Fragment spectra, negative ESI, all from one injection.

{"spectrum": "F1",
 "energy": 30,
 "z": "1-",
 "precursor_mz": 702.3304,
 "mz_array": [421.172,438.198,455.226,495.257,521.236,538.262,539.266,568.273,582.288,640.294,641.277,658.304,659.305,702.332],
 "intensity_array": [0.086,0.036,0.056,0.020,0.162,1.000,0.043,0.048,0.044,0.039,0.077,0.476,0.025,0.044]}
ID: No confident formula. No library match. RT 183 s.

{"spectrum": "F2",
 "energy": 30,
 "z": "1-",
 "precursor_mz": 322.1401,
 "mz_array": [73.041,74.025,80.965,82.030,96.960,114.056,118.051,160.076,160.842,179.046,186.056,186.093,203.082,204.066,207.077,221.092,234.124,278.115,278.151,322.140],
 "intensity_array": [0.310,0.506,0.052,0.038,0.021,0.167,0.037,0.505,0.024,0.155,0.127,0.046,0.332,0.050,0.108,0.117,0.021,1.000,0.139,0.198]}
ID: Tentatively Gly-Phe-Thr, CC(O)C(NC(=O)C(Cc1ccccc1)NC(=O)CN)C(=O)O or a related isomer (C15H21N3O5, [M-H]-). Estimated probability 0.51. RT 184 s.
Ranked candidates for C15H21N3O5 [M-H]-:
Gly-Phe-Thr, CC(O)C(NC(=O)C(Cc1ccccc1)NC(=O)CN)C(=O)O (0.38)
something else (0.62)
Fragment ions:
322.140: precursor
278.151: C14H20N3O3- (CO2 lost)
278.115: C13H16N3O4- (C2H4O lost)
221.092: C11H13N2O3-
207.077: C10H11N2O3-
204.066: C11H10NO3-
203.082: C11H11N2O2-
186.056: C11H8NO2-
179.046: C8H7N2O3-
160.076: C10H10NO-
114.056: C5H8NO2-
74.025: C2H4NO2-
73.041: C2H5N2O-

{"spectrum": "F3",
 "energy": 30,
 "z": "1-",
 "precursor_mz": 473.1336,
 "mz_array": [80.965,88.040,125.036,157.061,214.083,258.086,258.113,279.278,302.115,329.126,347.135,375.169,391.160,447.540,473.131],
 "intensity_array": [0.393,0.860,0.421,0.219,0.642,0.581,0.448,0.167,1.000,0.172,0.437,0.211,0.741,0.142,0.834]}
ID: Tentative formulas, best first: C18H25N4O9S-, score 0.09. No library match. RT 177 s.

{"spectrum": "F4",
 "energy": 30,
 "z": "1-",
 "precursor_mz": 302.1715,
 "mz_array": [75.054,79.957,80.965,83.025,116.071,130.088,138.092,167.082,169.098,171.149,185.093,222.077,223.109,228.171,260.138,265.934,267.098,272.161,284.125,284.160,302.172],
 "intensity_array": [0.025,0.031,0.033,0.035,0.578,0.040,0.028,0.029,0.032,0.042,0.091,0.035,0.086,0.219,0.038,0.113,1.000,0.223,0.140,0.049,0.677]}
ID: Ion formula probably C13H24N3O5-. The spectrum may be mixed. RT 182 s.

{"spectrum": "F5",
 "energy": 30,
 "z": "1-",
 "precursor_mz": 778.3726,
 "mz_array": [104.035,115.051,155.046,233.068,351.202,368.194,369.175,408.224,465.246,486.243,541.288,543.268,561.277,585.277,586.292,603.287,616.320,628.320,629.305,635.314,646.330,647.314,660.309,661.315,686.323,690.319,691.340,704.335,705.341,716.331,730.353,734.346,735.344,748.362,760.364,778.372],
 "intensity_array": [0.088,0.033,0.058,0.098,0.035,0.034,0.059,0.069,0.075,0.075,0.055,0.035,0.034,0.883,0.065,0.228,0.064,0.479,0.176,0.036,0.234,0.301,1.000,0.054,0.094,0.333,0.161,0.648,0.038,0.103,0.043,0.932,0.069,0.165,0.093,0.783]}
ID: Precursor loses CH2O to 748.362, C5H8O4 to 646.330. No confident formula. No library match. RT 183 s.

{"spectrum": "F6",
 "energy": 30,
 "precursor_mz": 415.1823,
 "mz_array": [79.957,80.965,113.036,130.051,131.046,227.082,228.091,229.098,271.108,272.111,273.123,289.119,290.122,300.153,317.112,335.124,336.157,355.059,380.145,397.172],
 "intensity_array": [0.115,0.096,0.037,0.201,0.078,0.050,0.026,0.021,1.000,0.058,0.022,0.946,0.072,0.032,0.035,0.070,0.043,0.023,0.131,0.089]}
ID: C17H27N4O8-; most likely C17H28N4O8 as [M-H]-. No structure assigned. Estimated probability 0.82. The spectrum may be mixed. RT 184 s.
Fragment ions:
397.172: C17H25N4O7- (H2O lost)
380.145: C17H22N3O7- (H2O + NH3 lost)
335.124: C16H19N2O6- (CH8N2O2 lost)
289.119: C15H17N2O4-
271.108: C15H15N2O3-
227.082: C13H11N2O2-
131.046: C4H7N2O3-
130.051: C5H8NO3-

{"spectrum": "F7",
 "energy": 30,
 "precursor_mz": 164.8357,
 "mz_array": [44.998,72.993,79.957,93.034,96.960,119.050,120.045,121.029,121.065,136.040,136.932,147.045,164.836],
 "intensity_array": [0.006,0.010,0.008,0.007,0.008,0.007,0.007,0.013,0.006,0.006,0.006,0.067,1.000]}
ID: No confident formula. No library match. RT 172 s.

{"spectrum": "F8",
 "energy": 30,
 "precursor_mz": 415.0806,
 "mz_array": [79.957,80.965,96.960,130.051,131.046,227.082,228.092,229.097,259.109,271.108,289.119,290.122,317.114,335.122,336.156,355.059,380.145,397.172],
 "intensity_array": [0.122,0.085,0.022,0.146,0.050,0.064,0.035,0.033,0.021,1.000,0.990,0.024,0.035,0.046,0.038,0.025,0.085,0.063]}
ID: Ion formula probably C16H19N2O9S-. Estimated probability 0.51. RT 183 s.
Fragment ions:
289.119: C15H17N2O4-
271.108: C15H15N2O3-
227.082: C13H11N2O2-
131.046: C4H7N2O3-
130.051: C5H8NO3-
80.965: HO3S-

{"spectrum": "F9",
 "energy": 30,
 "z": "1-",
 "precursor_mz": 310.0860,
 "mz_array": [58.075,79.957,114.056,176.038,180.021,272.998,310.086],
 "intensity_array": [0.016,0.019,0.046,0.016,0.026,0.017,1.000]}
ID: Ion formula probably C13H16N3O4S-. Estimated probability 0.66. RT 180 s.
Ranked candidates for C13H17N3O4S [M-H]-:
Dipyrone, Cc1c(N(C)CS(=O)(=O)O)c(=O)n(-c2ccccc2)n1C (0.30)
something else (0.70)
Fragment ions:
310.086: precursor
176.038: C6H10NO3S-
114.056: C5H8NO2-

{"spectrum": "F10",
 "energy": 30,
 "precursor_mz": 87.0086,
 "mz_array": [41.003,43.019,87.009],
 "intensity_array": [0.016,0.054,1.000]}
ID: Ion formula C3H3O3-; adduct and structure open. May be an in-source fragment. Estimated probability 1.00. RT 184 s.
Fragment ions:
87.009: precursor
43.019: C2H3O- (CO2 lost)
41.003: C2HO- (CH2O2 lost)

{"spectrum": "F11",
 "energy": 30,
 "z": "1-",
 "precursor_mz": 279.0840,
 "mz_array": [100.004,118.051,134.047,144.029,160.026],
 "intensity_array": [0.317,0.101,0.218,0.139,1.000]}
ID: Tentatively 3-hydroxy-2-(7H-purin-6-ylcarbamoylamino)butanoic acid, CC(O)C(NC(=O)Nc1ncnc2nc[nH]c12)C(=O)O (C10H12N6O4, [M-H]-). Estimated probability 0.53. RT 179 s.
Ranked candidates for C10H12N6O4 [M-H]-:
3-hydroxy-2-(7H-purin-6-ylcarbamoylamino)butanoic acid, CC(O)C(NC(=O)Nc1ncnc2nc[nH]c12)C(=O)O (0.53)
CC(O)C(NC(=O)Nc1ncnc2[nH]ncc12)C(=O)O (0.05)
something else (0.42)
Fragment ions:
144.029: C5H6NO4-
134.047: C5H4N5-
118.051: C4H8NO3-
100.004: C3H2NO3-

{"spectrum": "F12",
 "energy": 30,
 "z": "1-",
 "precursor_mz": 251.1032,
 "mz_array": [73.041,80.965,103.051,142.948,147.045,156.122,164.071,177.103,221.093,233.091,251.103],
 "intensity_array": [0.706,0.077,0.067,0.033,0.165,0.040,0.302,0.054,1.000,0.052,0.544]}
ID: [M-H]- of C12H16N2O4; probably Ser-phe, NC(CO)C(=O)NC(Cc1ccccc1)C(=O)O or a near isomer. Class: Carboxylic acids and derivatives. Estimated probability 0.89. RT 181 s.
Ranked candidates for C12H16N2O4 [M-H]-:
Ser-phe, NC(CO)C(=O)NC(Cc1ccccc1)C(=O)O (0.89)
something else (0.11)
Fragment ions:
251.103: precursor
221.093: C11H13N2O3- (CH2O lost)
177.103: C10H13N2O- (C2H2O3 lost)
164.071: C9H10NO2- (C3H5NO2 lost)
147.045: C9H7O2-
103.051: C3H7N2O2-
73.041: C2H5N2O-

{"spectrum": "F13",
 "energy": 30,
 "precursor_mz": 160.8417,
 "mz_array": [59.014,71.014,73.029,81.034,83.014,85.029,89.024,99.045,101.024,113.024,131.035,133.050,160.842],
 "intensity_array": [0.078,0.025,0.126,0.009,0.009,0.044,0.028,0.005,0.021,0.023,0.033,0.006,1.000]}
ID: No confident formula. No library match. RT 173 s.

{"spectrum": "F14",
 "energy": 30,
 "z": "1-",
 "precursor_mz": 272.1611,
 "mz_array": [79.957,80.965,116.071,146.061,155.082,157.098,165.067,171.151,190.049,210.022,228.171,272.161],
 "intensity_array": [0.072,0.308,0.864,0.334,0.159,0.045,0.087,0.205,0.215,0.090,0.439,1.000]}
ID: Tentatively Gly-Val-Val, CC(C)C(NC(=O)C(NC(=O)CN)C(C)C)C(=O)O or a related isomer (C12H23N3O4, [M-H]-). Estimated probability 0.63. RT 182 s.
Ranked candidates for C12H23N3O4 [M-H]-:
Gly-Val-Val, CC(C)C(NC(=O)C(NC(=O)CN)C(C)C)C(=O)O (0.63)
something else (0.37)
Fragment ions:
272.161: precursor
228.171: C11H22N3O2- (CO2 lost)
171.151: C9H19N2O-
157.098: C7H13N2O2-
155.082: C7H11N2O2-
146.061: C9H8NO-
116.071: C5H10NO2-

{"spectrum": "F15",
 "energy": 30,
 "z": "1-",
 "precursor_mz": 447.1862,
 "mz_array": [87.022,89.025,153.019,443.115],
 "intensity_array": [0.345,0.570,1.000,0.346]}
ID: Ion formula probably C20H31O11-. A better scan would help confirm this. Estimated probability 0.80. RT 172 s.
Fragment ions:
153.019: C7H5O4-
89.025: C3H5O3-

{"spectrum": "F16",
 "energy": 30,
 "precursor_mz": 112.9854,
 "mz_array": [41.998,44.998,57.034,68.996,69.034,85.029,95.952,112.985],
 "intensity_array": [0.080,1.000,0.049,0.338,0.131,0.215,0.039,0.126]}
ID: C2F3O2-; most likely C2HF3O2 as [M-H]-. No structure assigned. RT 171 s.

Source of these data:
Source: Mus musculus
Acquired on: Thermo Orbitrap Exploris 120
Study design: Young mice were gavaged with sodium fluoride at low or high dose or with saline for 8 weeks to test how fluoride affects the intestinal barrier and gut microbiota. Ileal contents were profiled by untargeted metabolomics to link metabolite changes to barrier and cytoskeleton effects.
Preparation in this study: Ileal contents extracted with 80% methanol-water by vortex and ultrasonication at low temperature; ACQUITY UPLC HSS T3 column; Thermo Orbitrap Exploris 120, DDA, positive and negative HESI modes; QC injected periodically.
Time: 8 weeks
Dose: 12 mg/kg
Strain: C57BL/6J
Material: ileal contents
Treatment: sodium fluoride (gavage)
Extract: 80% methanol-water
Title: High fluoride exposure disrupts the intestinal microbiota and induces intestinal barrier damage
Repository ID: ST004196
